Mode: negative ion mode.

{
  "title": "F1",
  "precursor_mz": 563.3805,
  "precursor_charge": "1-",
  "msms": [[131.082, 1, "C5H11N2O2-"], [173.104, 6, "C6H13N4O2-"], [521.358, 10, "C29H49N2O6- (loss of CH2N2)"], [522.362, 1], [546.354, 1, "C30H48N3O6- (loss of NH3)"], [563.378, 100, "precursor"]]
}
[M-H]- of C30H52N4O6; probably Arg-CA, CC(CCC(=O)NC(CCCNC(=N)N)C(=O)O)C1CCC2C3C(O)CC4CC(O)CCC4(C)C3CC(O)C12C or a near isomer. Likely class: Steroids and steroid derivatives. Observed at 231 s. Collision energy 30.

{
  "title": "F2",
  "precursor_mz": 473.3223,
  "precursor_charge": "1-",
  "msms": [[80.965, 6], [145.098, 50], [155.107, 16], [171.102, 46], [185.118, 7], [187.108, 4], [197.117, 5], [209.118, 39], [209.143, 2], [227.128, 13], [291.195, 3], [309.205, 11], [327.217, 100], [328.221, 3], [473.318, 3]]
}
Candidate ion formulas, none certain: C24H45N2O7- (score 0.76, explains 71%). If C24H45N2O7-: fragment formulas: 327.217 C18H31O5-, 227.128 C12H19O4-, 209.118 C12H17O3-, 197.117 C11H17O3-, 185.118 C10H17O3-, 171.102 C9H15O3-, 155.107 C9H15O2-, 145.098 C6H13N2O2-. Observed at 231 s. Collision energy 30.

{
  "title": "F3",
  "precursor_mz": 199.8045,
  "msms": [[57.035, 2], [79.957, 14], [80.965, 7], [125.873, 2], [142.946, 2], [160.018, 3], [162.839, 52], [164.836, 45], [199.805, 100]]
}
Likely inorganic or metal-containing ion. Observed at 231 s. Collision energy 30.

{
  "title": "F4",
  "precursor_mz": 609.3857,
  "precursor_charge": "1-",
  "msms": [[80.965, 8], [152.996, 6], [154.062, 7, "C6H8N3O2-"], [512.263, 5], [528.264, 5], [529.273, 8], [530.277, 21], [563.381, 100, "C30H51N4O6- (loss of CH2O2)"], [564.378, 10]]
}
Tentative composition C31H53N4O8-. Observed at 231 s. Collision energy 30.

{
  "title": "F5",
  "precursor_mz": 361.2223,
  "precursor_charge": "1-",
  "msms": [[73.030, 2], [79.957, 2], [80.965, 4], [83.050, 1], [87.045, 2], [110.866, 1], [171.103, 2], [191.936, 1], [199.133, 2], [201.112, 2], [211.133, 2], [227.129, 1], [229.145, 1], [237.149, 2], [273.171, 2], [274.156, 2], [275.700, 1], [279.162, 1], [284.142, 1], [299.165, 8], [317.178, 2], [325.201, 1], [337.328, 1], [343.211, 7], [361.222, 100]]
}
Tentative composition C18H33O7-. Observed at 231 s. Collision energy 30.

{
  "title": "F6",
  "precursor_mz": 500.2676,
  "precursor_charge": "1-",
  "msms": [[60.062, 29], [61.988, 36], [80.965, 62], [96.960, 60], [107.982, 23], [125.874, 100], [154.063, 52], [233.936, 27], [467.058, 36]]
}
Tentative composition C25H42NO7S-. This scan alone may not settle the call. Some main peaks are unassigned, so the spectrum may be mixed. Observed at 232 s. Collision energy 30.

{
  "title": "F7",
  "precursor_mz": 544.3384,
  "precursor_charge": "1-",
  "msms": [[79.957, 1], [80.965, 1], [87.009, 1, "C3H3O3-"], [110.072, 1, "C5H8N3-"], [127.870, 1], [154.062, 10, "C6H8N3O2-"], [175.024, 1, "C6H7O6-"], [407.282, 1, "C27H37NO2-•"], [444.302, 1, "C29H38N3O- (loss of CH8O5)"], [500.348, 2, "C29H46N3O4- (loss of CO2)"], [544.341, 100, "precursor"]]
}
[M-H]- of C30H47N3O6; probably His-CA, CC(CCC(=O)NC(Cc1cnc[nH]1)C(=O)O)C1CCC2C3C(O)CC4CC(O)CCC4(C)C3CC(O)C12C or a near isomer. Observed at 232 s. Collision energy 30.
Possible structures for C30H47N3O6 [M-H]- (probability): His-CA, CC(CCC(=O)NC(Cc1cnc[nH]1)C(=O)O)C1CCC2C3C(O)CC4CC(O)CCC4(C)C3CC(O)C12C: 0.10; CC(CCC(=O)c1ncc(CC(N)C(=O)O)[nH]1)C1CCC2C3C(O)CC4CC(O)CCC4(C)C3CC(O)C12C: 0.03; other: 0.87

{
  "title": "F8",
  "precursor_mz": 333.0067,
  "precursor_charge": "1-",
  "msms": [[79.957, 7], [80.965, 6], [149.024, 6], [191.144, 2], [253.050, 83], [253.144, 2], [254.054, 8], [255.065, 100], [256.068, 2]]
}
C15H9O7S-; most likely C15H10O7S as [M-H]-. No structure assigned. Some main peaks are unassigned, so the spectrum may be mixed. Observed at 232 s. Collision energy 30.

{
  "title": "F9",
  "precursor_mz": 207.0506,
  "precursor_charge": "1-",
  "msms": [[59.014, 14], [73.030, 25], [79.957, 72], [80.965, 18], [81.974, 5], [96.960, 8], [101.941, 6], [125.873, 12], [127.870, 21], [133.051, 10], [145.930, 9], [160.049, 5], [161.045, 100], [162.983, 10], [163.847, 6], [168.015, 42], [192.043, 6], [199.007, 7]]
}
Ion formula C7H11O7-; adduct and structure open. Some main peaks are unassigned, so the spectrum may be mixed. Observed at 232 s. Collision energy 30.

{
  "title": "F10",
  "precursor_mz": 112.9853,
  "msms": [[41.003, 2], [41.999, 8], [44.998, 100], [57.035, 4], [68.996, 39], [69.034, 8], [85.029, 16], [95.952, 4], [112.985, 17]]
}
C2F3O2-; most likely C2HF3O2 as [M-H]-. No structure assigned. Observed at 233 s. Collision energy 30.

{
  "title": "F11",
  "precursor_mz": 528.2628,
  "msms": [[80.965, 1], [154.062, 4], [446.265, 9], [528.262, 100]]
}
Tentative composition C26H42NO8S-. This scan alone may not settle the call. Observed at 233 s. Collision energy 30.

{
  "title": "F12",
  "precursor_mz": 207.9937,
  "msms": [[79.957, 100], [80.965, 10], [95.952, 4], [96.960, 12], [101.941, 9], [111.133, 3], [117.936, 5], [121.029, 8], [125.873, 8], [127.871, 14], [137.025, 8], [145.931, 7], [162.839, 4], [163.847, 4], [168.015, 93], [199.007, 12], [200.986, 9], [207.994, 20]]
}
Likely inorganic or metal-containing ion. This scan alone may not settle the call. Observed at 233 s. Collision energy 30.

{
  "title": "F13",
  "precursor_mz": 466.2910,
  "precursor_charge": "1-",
  "msms": [[61.988, 5], [79.957, 2], [80.965, 4], [96.960, 4], [154.062, 100, "C6H8N3O2-"], [194.093, 6, "C9H12N3O2-"], [201.113, 82, "C10H17O4-"], [264.135, 3], [264.171, 71, "C14H22N3O2-"], [276.172, 8, "C15H22N3O2- (loss of C9H18O4)"], [280.166, 5, "C14H22N3O3- (loss of C10H18O3)"], [294.181, 2], [354.438, 2], [394.132, 2], [421.262, 7], [430.271, 3], [448.281, 8, "C24H38N3O5- (loss of H2O)"]]
}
Tentative composition C24H40N3O6-. This scan alone may not settle the call. Observed at 234 s. Collision energy 30.

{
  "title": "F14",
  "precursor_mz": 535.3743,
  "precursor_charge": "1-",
  "msms": [[80.965, 1], [145.098, 9, "C6H13N2O2-"], [297.111, 1], [455.134, 1], [535.374, 100, "precursor"]]
}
C30H51N2O6-; most likely C30H52N2O6 as [M-H]-. No structure assigned. This scan alone may not settle the call. Observed at 234 s. Collision energy 30.
Possible structures for C30H52N2O6 [M-H]- (probability): CC(CCC(=O)NCCCCC(N)C(=O)O)C1CCC2C3C(O)CC4CC(O)CCC4(C)C3CC(O)C12C (in silico): 0.09; Lys-CA, CC(CCC(=O)NC(CCCCN)C(=O)O)C1CCC2C3C(O)CC4CC(O)CCC4(C)C3CC(O)C12C: 0.08; other: 0.83

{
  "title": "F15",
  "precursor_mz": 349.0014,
  "msms": [[80.965, 4, "HO3S-"], [124.007, 39], [155.071, 4], [156.074, 4], [238.151, 4], [269.045, 100, "C15H9O5- (loss of SO3)"], [269.074, 2], [349.002, 10, "precursor"]]
}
C15H9O8S-; most likely C15H10O8S as [M-H]-. No structure assigned. This scan alone may not settle the call. The spectrum may be mixed. Observed at 234 s. Collision energy 30.

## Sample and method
Organism: Mus musculus
Mass spectrometer: Thermo Orbitrap Exploris 120
Study design: Young mice were gavaged with sodium fluoride at low or high dose or with saline for 8 weeks to test how fluoride affects the intestinal barrier and gut microbiota. Ileal contents were profiled by untargeted metabolomics to link metabolite changes to barrier and cytoskeleton effects.
Preparation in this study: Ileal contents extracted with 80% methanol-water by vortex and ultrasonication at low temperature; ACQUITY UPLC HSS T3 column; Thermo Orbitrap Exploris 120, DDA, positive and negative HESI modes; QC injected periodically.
Run details: time: 8 weeks; treatment: sodium fluoride (gavage); extract: 80% methanol-water; dose: 12 mg/kg; strain: C57BL/6J; material: ileal contents
Study: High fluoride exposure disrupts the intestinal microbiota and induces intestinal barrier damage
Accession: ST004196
